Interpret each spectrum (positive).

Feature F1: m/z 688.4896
peaks = [(79.0545, 13, "C6H7+"), (81.0701, 38, "C6H9+"), (83.0857, 21, "C6H11+"), (85.1013, 15, "C6H13+"), (91.0543, 7, "C7H7+"), (93.0699, 21, "C7H9+"), (95.0855, 49, "C7H11+"), (97.1012, 10, "C7H13+"), (98.9851, 4, "H4O4P+"), (105.0698, 7, "C8H9+"), (107.0855, 12, "C8H11+"), (109.1013, 30, "C8H13+"), (111.1181, 4), (119.0858, 9, "C9H11+"), (121.1026, 16), (123.1169, 12, "C9H15+"), (131.0869, 5), (133.1014, 7, "C10H13+"), (135.1169, 10, "C10H15+"), (137.1343, 5), (147.1170, 7, "C11H15+"), (149.1325, 6, "C11H17+"), (155.0104, 20, "C3H8O5P+"), (161.1344, 5), (173.1347, 4), (239.2365, 7, "C16H31O+"), (261.2203, 9, "C18H29O+"), (313.2729, 11, "C19H37O3+"), (317.2527, 6), (393.2476, 5), (447.3454, 8, "C28H47O4+"), (559.4725, 8, "C36H63O4+"), (573.4875, 87), (574.4913, 40), (575.4194, 4), (575.5031, 100)]
Call: The ion is C37H71NO8P+. Confidence 0.97. Retention time: 5.5 min.

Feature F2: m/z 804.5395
peaks = [(81.0700, 3), (86.0965, 17, "C5H12N+"), (124.9999, 5, "C2H6O4P+"), (146.9819, 14), (184.0734, 100, "C5H15NO4P+"), (185.0768, 6), (306.2785, 6, "C20H36NO+"), (621.4836, 5), (804.5424, 7, "C42H79NO11P+ (precursor)")]
Call: C42H79NO11P+; most likely C42H78NO11P as [M+H]+. No structure assigned. This ion alone may not settle the call. Confidence 0.73. Retention time: 5.6 min.

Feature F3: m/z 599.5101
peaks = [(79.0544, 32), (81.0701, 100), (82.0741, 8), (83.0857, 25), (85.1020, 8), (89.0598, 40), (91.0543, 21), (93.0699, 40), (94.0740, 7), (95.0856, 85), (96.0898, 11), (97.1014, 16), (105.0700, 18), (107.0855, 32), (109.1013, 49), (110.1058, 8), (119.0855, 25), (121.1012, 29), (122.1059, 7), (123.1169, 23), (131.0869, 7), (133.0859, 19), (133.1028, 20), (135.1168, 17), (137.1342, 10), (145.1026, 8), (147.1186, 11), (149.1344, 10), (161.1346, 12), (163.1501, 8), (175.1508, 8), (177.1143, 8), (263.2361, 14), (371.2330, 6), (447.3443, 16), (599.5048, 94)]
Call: Small ions: 135.1168 C10H15+, 123.1169 C9H15+, 121.1012 C9H13+, 119.0855 C9H11+, 109.1013 C8H13+, 107.0855 C8H11+, 105.0700 C8H9+, 97.1014 C7H13+, 95.0856 C7H11+, 93.0699 C7H9+, 91.0543 C7H7+, 89.0598 C4H9O2+, 85.1020 C6H13+, 83.0857 C6H11+, 81.0701 C6H9+, 79.0544 C6H7+. No confident formula. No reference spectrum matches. Retention time: 5.7 min.

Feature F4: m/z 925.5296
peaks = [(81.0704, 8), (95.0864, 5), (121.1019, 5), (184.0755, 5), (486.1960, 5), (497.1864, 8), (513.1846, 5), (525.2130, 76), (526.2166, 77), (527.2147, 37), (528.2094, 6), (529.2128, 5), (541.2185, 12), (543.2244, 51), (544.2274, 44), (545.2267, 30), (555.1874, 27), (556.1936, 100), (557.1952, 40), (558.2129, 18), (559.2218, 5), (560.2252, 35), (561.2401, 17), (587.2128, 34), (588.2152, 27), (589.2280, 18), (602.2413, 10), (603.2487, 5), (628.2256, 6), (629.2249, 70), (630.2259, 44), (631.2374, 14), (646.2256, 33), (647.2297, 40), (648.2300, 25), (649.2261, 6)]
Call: Small ions: 121.1019 C9H13+, 95.0864 C7H11+, 81.0704 C6H9+. No confident formula. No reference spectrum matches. Retention time: 5.8 min.

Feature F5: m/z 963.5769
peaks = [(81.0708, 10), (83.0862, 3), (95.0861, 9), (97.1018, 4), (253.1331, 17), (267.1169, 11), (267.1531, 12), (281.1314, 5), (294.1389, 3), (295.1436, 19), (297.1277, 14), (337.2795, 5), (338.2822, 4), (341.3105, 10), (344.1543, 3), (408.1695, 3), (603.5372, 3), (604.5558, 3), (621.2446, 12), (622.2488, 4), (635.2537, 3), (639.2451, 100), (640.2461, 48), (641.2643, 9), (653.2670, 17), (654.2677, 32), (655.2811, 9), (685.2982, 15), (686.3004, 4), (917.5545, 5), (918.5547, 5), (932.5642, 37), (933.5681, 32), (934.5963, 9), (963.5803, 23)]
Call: Precursor loses CH2O to 933.5681. Small ions: 95.0861 C7H11+, 81.0708 C6H9+. No confident formula. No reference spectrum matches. Retention time: 5.8 min.

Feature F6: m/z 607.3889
peaks = [(95.0862, 3), (327.0779, 43, "C18H16O4P+"), (328.0867, 7), (383.1403, 47, "C22H24O4P+"), (384.1463, 11), (439.2036, 73, "C26H32O4P+"), (440.2074, 22), (461.2429, 6), (495.2654, 100, "C30H40O4P+"), (496.2684, 38), (547.2693, 17), (548.2845, 8), (551.3283, 27, "C34H48O4P+ (C4H8 lost)"), (552.3335, 15, "C34H49O4P+•"), (607.3861, 5, "C38H56O4P+ (precursor)")]
Call: C38H56O4P+; most likely C38H55O4P as [M+H]+. No structure assigned. Likely class: Organic phosphoric acids and derivatives. Confidence 0.83. Retention time: 5.9 min.
Structure candidates for C38H55O4P [M+H]+, most likely first: CC(C)(C)c1ccc(OP(=O)(Oc2ccc(C(C)(C)C)cc2C(C)(C)C)Oc2ccc(C(C)(C)C)cc2C(C)(C)C)cc1 (in silico): 0.20; other: 0.80

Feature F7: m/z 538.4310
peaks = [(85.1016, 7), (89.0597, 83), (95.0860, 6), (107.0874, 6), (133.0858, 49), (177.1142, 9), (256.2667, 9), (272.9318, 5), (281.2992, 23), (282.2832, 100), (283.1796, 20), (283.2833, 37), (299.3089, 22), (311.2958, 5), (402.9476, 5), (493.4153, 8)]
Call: Small ions: 95.0860 C7H11+, 89.0597 C4H9O2+, 85.1016 C6H13+. No confident formula. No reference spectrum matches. Retention time: 5.9 min.

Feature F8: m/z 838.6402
peaks = [(80.0550, 1), (81.0706, 1, "C6H9+"), (83.0863, 1, "C6H11+"), (117.0921, 1), (146.0952, 1), (313.2778, 2, "C22H35N+•"), (337.2789, 1), (500.3292, 2), (501.3297, 1), (528.3223, 1), (576.5229, 1, "C33H70NO6+"), (613.4894, 2), (614.4900, 1), (658.5867, 1), (838.6381, 100, "C46H89NNaO10+ (precursor)")]
Call: Probably HexCer 40:1;O4, C46H89NO10, as [M+Na]+. This ion alone may not settle the call. Confidence 0.77. Retention time: 6.0 min.

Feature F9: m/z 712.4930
peaks = [(79.0544, 18, "C6H7+"), (81.0701, 60, "C6H9+"), (83.0864, 9, "C6H11+"), (91.0551, 8, "C7H7+"), (93.0699, 26, "C7H9+"), (95.0856, 54, "C7H11+"), (97.1020, 7, "C7H13+"), (102.0685, 6), (105.0710, 10), (107.0854, 15, "C8H11+"), (109.1012, 23, "C8H13+"), (117.0919, 6, "C6H13O2+"), (119.0856, 12, "C9H11+"), (121.1014, 18, "C9H13+"), (123.1180, 14), (124.0815, 3), (133.1026, 10), (135.1168, 12, "C10H15+"), (147.1186, 10), (149.1343, 8), (161.1346, 9), (163.1503, 6), (261.2242, 9), (263.2373, 12, "C18H31O+"), (317.2529, 7), (319.2649, 6, "C21H35O2+"), (337.2796, 11), (447.3546, 8), (573.4955, 6), (585.4931, 7), (596.4794, 6, "C35H67NO4P+"), (597.4871, 47), (598.4896, 30), (599.5029, 100), (600.5068, 30), (601.5206, 11)]
Call: The ion is C39H71NO8P+. A better scan would help confirm this. Confidence 0.91. Retention time: 6.0 min.

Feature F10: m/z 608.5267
peaks = [(81.0709, 14, "C6H9+"), (83.0858, 17, "C6H11+"), (91.0546, 5, "C7H7+"), (93.0707, 10, "C7H9+"), (95.0501, 10, "C6H7O+"), (95.0865, 12, "C7H11+"), (97.0655, 7, "C6H9O+"), (97.1022, 4), (105.0712, 13), (107.0857, 13, "C8H11+"), (119.0856, 17, "C9H11+"), (121.1026, 9), (123.0817, 4), (125.0977, 9), (131.0872, 10), (133.1030, 15), (135.0815, 4), (135.1178, 4), (145.1011, 15, "C11H13+"), (147.1189, 10), (149.0964, 22, "C10H13O+"), (159.1193, 10), (163.1118, 24, "C11H15O+"), (177.1290, 4), (237.1520, 10, "C17H19N+•"), (239.1795, 15, "C18H23+"), (257.1902, 17, "C18H25O+"), (258.1961, 4), (275.1730, 5), (275.2002, 100, "C18H27O2+"), (276.2036, 22), (282.2826, 11), (307.2254, 28, "C19H31O3+"), (308.2339, 4), (310.3156, 7), (565.5760, 4)]
Call: C37H70NO5+; most likely C37H66O5 as [M+NH4]+. No structure assigned. Confidence 0.77. Retention time: 6.1 min.

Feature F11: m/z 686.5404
peaks = [(79.0549, 17, "C6H7+"), (81.0701, 38, "C6H9+"), (83.0864, 21, "C6H11+"), (85.1019, 9, "C6H13+"), (89.0604, 9, "C4H9O2+"), (93.0708, 24, "C7H9+"), (95.0856, 45, "C7H11+"), (97.1021, 27, "C7H13+"), (105.0705, 8, "C8H9+"), (107.0865, 21, "C8H11+"), (109.1022, 23, "C8H13+"), (119.0861, 13, "C9H11+"), (121.1023, 17), (133.1028, 19), (135.1181, 16), (149.0962, 85, "C10H13O+"), (149.1339, 8), (150.1008, 9), (151.1134, 9), (175.1142, 18), (187.1144, 16), (189.1291, 17), (317.2523, 8), (343.1968, 20, "C14H31O9+"), (359.1902, 17, "C14H31O10+"), (403.2133, 49), (404.2177, 9), (414.3946, 29), (415.3939, 10), (447.3536, 8), (559.4791, 8), (571.4774, 8), (573.4888, 100), (574.5044, 21, "C33H68NO6+"), (637.4818, 31), (638.4906, 8)]
Call: Ion formula probably C35H76NO11+. This spectrum alone may not be enough to confirm it. Confidence 0.53. Retention time: 6.1 min.

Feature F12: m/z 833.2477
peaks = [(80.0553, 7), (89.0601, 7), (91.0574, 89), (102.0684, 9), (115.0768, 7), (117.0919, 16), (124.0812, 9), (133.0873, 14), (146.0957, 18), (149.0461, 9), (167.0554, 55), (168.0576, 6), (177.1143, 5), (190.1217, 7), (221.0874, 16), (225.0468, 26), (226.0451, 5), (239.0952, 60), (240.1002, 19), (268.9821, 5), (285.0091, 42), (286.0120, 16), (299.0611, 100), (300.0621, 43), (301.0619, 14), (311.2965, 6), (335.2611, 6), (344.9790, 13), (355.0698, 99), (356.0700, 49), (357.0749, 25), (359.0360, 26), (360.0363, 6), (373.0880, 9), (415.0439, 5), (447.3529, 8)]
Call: Reads as siloxane background ion. Confidence 0.95. Retention time: 6.4 min.

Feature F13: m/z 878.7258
peaks = [(81.0708, 27, "C6H9+"), (93.0707, 6, "C7H9+"), (95.0863, 7, "C7H11+"), (104.8861, 5), (109.1017, 9, "C8H13+"), (123.1180, 6), (261.9967, 6), (358.2257, 6), (447.3545, 7), (471.6812, 8), (599.5112, 9), (878.7261, 100, "C56H96NO6+ (precursor)")]
Call: Ion formula probably C56H96NO6+. Confidence 0.59. Retention time: 6.7 min.

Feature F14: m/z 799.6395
peaks = [(81.0704, 5, "C6H9+"), (93.0705, 6, "C7H9+"), (94.0661, 7, "C6H8N+"), (95.0862, 6, "C7H11+"), (117.0918, 3), (121.1023, 3), (124.0817, 4), (250.2572, 6), (262.2272, 6), (262.2526, 100, "C18H32N+"), (263.2560, 34), (280.2664, 7), (600.5736, 12, "C40H74NO2+"), (601.5855, 10, "C36H77N2O4+")]
Call: Probably HexCer 39:3;O3, C45H83NO9, as [M+NH4]+. Confidence 0.74. Retention time: 6.7 min.

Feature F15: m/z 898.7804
peaks = [(79.0545, 15, "C6H7+"), (81.0700, 72, "C6H9+"), (82.0739, 5), (83.0856, 17, "C6H11+"), (91.0543, 10, "C7H7+"), (93.0700, 23, "C7H9+"), (95.0855, 57, "C7H11+"), (96.0896, 5), (97.0656, 4, "C6H9O+"), (97.1011, 16, "C7H13+"), (105.0711, 5), (107.0856, 15, "C8H11+"), (109.1013, 27, "C8H13+"), (111.1175, 4), (119.0856, 8, "C9H11+"), (121.1013, 23, "C9H13+"), (123.1168, 17, "C9H15+"), (133.1011, 8, "C10H13+"), (135.1170, 16, "C10H15+"), (147.1186, 7), (149.1343, 7), (161.1347, 7), (163.1503, 7), (175.1508, 6), (245.2288, 4), (263.2374, 11, "C18H31O+"), (265.2557, 5), (337.2788, 6), (339.2960, 5), (447.3547, 6), (599.5037, 50, "C39H67O4+"), (600.5074, 24), (601.5192, 100, "C39H69O4+"), (602.5220, 52), (603.5419, 7)]
Call: Ion formula probably C57H104NO6+. Retention time: 6.8 min.

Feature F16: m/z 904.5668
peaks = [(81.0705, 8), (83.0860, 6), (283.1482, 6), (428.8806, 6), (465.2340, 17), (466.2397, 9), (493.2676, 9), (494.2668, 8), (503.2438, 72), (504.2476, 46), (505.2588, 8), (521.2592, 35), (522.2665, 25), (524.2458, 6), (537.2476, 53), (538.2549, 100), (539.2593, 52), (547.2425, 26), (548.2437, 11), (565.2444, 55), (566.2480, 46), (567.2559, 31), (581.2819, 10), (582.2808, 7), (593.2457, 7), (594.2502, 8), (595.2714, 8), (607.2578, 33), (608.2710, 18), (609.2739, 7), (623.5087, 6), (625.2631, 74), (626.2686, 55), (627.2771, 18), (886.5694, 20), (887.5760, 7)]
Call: C55H75N4O7+; most likely C55H74N4O7 as [M+H]+. No structure assigned. Likely class: Tetrapyrroles and derivatives. The selected precursor is its M+1 isotope peak. Confidence 0.71. Retention time: 6.8 min.

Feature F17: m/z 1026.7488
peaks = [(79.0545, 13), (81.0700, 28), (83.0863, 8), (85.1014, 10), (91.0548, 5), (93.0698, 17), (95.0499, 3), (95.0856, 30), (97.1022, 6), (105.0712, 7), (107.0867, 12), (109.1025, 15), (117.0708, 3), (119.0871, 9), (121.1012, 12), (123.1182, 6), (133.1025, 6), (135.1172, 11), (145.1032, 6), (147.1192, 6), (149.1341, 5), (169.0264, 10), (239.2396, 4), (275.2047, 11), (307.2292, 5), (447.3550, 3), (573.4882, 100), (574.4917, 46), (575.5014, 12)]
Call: Small ions: 135.1172 C10H15+, 121.1012 C9H13+, 97.1022 C7H13+, 95.0856 C7H11+, 93.0698 C7H9+, 85.1014 C6H13+, 83.0863 C6H11+, 81.0700 C6H9+, 79.0545 C6H7+. No confident formula. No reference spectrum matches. Retention time: 7.0 min.

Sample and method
Sample origin: Zea mays with Bacillus subtilis
Instrument: Q-Exactive
Preparation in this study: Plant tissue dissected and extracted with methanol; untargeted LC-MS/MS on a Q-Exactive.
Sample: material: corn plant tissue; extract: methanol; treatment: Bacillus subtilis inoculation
Study: Corn-Bacillus Interaction V
